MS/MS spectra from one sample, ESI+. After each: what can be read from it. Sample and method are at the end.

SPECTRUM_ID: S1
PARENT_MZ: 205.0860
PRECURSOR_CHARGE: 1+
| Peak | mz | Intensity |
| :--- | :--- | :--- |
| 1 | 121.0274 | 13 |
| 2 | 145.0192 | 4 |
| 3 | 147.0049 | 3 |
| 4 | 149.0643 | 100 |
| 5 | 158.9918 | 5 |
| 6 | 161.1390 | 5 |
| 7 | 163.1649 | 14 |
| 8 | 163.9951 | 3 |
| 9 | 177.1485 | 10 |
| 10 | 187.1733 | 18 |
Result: Ion formula probably C12H13O3+. This scan alone may not settle the call. Much of the strong signal is not assigned to this ion. Retention 14.7 min.

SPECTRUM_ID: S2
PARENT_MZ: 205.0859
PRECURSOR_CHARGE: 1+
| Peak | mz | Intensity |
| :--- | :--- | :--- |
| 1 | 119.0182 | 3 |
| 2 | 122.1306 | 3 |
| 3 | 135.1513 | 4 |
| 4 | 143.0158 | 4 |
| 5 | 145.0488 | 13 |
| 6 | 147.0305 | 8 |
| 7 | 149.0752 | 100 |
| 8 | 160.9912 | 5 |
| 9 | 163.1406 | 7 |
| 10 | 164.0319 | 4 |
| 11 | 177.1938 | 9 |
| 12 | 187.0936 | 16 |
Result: Ion formula probably C12H13O3+. This scan alone may not settle the call. Much of the strong signal is not assigned to this ion. Retention 15.1 min.

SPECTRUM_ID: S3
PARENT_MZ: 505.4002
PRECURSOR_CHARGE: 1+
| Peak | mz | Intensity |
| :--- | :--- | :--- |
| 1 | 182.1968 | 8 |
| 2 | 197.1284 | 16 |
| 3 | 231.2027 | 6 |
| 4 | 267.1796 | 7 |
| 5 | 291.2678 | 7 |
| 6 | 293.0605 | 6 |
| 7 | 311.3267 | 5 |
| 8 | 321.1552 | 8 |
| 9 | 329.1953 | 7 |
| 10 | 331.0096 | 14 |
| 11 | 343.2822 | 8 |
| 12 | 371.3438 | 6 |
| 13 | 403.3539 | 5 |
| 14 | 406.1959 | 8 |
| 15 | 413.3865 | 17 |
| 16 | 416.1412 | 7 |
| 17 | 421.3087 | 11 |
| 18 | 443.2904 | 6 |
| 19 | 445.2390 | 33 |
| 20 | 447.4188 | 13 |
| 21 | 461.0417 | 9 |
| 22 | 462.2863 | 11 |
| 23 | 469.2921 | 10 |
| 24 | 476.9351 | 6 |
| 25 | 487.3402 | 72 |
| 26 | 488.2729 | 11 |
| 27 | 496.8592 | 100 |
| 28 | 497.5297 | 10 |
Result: Ion formula probably C30H53N2O4+. This scan alone may not settle the call. Much of the strong signal is not assigned to this ion. Retention 15.2 min.

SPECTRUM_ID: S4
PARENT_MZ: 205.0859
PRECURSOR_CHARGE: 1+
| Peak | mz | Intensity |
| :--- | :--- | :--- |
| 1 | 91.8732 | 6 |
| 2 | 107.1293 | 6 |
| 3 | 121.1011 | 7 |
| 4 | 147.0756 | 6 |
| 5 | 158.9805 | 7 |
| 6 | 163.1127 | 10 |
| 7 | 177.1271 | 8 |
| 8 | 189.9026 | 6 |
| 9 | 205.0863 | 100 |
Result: Ion formula probably C12H13O3+. This scan alone may not settle the call. Retention 15.1 min.

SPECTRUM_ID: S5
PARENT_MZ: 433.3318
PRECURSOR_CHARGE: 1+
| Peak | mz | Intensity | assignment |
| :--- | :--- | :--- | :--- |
| 1 | 98.9840 | 22 |  |
| 2 | 115.0977 | 18 |  |
| 3 | 149.0235 | 100 | C8H5O3+ |
| 4 | 167.1179 | 4 |  |
| 5 | 210.9500 | 4 |  |
Result: Ion formula probably C27H45O4+. Retention 15.3 min.
Possible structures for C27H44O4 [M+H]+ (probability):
2-O-decyl 1-O-nonyl benzene-1,2-dicarboxylate, CCCCCCCCCCOC(=O)c1ccccc1C(=O)OCCCCCCCCC: 16%
not listed: 84%

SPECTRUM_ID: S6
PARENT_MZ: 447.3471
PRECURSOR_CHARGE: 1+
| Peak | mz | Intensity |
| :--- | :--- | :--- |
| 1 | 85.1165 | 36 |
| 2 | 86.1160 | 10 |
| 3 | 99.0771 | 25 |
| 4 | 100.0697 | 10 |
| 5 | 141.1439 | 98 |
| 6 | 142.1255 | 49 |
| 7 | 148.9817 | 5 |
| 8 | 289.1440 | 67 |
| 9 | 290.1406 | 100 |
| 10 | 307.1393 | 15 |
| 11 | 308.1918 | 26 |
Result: Ion formula probably C28H47O4+. This scan alone may not settle the call. Much of the strong signal is not assigned to this ion. Retention 15.4 min.

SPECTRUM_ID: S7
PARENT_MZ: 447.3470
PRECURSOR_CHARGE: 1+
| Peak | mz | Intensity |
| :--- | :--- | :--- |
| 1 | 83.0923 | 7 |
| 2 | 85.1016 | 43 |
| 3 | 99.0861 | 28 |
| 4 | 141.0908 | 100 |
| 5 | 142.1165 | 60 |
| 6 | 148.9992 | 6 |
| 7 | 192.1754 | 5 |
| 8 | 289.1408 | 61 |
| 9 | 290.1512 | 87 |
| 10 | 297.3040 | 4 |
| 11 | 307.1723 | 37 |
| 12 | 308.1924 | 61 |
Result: The ion is C28H47O4+. Much of the strong signal is not assigned to this ion. Retention 15.0 min.

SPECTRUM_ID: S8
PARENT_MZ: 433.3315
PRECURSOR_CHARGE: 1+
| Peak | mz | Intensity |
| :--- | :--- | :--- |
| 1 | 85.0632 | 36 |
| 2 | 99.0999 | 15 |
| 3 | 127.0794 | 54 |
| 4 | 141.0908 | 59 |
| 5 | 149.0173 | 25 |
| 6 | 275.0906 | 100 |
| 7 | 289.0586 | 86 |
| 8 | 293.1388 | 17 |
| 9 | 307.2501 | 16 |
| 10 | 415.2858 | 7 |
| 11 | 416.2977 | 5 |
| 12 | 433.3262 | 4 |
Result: Ion formula probably C27H45O4+. This scan alone may not settle the call. Much of the strong signal is not assigned to this ion. Retention 14.9 min.

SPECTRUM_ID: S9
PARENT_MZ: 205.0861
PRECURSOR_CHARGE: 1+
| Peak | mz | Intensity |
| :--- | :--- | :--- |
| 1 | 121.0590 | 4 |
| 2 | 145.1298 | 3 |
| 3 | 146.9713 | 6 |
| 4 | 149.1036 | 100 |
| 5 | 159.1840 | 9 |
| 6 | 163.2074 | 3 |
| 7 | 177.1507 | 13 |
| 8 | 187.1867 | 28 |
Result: Ion formula probably C12H13O3+. This scan alone may not settle the call. Much of the strong signal is not assigned to this ion. Retention 15.3 min.

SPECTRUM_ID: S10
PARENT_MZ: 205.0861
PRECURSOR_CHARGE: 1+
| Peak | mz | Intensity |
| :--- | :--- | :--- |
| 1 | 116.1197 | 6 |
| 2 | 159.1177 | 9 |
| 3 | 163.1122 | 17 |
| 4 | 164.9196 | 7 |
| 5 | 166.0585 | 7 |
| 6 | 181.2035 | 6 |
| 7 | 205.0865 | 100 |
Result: Ion formula probably C12H13O3+. This scan alone may not settle the call. Retention 15.3 min.

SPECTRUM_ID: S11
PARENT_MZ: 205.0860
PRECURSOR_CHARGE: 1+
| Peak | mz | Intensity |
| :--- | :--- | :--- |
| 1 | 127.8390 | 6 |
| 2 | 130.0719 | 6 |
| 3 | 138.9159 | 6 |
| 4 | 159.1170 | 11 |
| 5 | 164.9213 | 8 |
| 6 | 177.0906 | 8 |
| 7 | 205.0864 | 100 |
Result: Ion formula probably C12H13O3+. This scan alone may not settle the call. Retention 14.9 min.

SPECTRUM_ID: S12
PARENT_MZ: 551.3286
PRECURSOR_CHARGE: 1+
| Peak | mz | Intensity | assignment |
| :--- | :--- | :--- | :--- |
| 1 | 327.0786 | 4 |  |
| 2 | 383.1417 | 31 | C22H24O4P+ |
| 3 | 439.2041 | 100 | C26H32O4P+ |
| 4 | 495.2671 | 16 | C30H40O4P+ |
Result: Tentatively bis(2,4-ditert-butylphenyl) phenyl phosphate, CC(C)(C)c1ccc(OP(=O)(Oc2ccccc2)Oc2ccc(C(C)(C)C)cc2C(C)(C)C)c(C(C)(C)C)c1 (C34H47O4P, [M+H]+). Retention 14.9 min.
Possible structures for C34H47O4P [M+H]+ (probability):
bis(2,4-ditert-butylphenyl) phenyl phosphate, CC(C)(C)c1ccc(OP(=O)(Oc2ccccc2)Oc2ccc(C(C)(C)C)cc2C(C)(C)C)c(C(C)(C)C)c1: 55%
not listed: 45%

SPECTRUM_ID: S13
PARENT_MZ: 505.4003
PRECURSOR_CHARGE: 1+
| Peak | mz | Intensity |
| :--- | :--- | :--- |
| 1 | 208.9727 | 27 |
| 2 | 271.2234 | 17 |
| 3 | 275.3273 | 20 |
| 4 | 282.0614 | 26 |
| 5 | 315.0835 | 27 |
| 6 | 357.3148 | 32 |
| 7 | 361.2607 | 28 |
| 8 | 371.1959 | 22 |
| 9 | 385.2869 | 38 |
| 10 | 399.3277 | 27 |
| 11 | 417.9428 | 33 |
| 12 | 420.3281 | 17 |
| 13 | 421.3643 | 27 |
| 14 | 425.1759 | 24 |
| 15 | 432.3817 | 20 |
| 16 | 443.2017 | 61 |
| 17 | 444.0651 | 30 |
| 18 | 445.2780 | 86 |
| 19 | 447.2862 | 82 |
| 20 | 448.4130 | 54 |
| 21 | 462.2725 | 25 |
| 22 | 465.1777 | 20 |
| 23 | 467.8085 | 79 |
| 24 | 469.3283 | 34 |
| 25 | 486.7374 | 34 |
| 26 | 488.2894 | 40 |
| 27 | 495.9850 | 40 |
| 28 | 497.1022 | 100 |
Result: Ion formula probably C30H53N2O4+. This scan alone may not settle the call. Much of the strong signal is not assigned to this ion. Retention 15.4 min.

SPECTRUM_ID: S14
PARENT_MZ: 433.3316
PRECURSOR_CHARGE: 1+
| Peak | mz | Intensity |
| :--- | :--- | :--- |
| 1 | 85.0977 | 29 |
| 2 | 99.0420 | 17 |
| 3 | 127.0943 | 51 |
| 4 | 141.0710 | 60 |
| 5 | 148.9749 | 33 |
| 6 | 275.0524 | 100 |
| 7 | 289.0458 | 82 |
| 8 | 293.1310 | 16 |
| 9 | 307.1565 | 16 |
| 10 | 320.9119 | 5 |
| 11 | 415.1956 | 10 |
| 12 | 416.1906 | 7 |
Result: Ion formula probably C27H45O4+. This scan alone may not settle the call. Much of the strong signal is not assigned to this ion. Retention 15.1 min.

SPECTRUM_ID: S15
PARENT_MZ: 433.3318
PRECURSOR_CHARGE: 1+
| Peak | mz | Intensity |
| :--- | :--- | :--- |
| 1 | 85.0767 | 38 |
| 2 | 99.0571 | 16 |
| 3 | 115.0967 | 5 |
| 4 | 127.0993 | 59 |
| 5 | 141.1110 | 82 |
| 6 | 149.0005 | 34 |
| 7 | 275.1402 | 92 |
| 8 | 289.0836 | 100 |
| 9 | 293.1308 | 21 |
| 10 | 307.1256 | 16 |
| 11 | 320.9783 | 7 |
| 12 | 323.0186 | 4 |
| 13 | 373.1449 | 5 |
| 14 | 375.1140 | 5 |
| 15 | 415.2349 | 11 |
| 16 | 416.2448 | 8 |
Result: Ion formula probably C27H45O4+. This scan alone may not settle the call. Much of the strong signal is not assigned to this ion. Retention 15.3 min.

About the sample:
Acquired on: LTQ Velos ETD
Preparation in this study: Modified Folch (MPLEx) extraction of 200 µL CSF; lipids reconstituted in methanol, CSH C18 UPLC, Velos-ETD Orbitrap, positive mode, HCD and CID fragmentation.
Run type: pooled QC
Method: lipidomics LC-MS/MS positive mode
Study: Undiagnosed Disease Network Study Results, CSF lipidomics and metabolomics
